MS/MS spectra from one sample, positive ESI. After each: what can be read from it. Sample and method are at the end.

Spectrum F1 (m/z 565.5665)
281.296 17 C18H37N2+ / 282.280 92 C18H36NO+ / 283.283 14 / 299.307 17 C18H39N2O+ / 309.326 15 C20H41N2+ /
310.311 100 C20H40NO+ / 311.314 20 / 327.337 20 C20H43N2O+ / 328.342 6 / 563.362 4
Identity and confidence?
Likely N-[2-(hexadecanoylamino)ethyl]octadecanamide, CCCCCCCCCCCCCCCCCC(=O)NCCNC(=O)CCCCCCCCCCCCCCC or a close isomer (C36H72N2O2, [M+H]+). Likely class: Fatty Acyls. Confidence 0.73. RT = 10.6 min.
Structure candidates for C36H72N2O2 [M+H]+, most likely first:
N-[2-(hexadecanoylamino)ethyl]octadecanamide, CCCCCCCCCCCCCCCCCC(=O)NCCNC(=O)CCCCCCCCCCCCCCC (73%)
other (27%)

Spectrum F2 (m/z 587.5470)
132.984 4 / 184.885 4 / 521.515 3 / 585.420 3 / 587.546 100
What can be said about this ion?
Likely inorganic or metal-containing ion. Confidence 0.65. RT = 11.1 min

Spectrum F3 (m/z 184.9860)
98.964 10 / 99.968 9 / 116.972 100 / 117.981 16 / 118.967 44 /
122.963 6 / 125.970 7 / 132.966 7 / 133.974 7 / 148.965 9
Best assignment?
Likely inorganic or metal-containing ion. Confidence 0.80. RT = 11.3 min

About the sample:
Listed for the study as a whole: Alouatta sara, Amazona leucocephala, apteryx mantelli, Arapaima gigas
MS platform: maXis
Method: Kinetex Polar C18, qTOF maXis, positive mode
Extract: methanol, 6x diluted
Title: FB-IIN-GNPS Bile acids animal extracts 88 pos
Tags: bile acids, animal extract
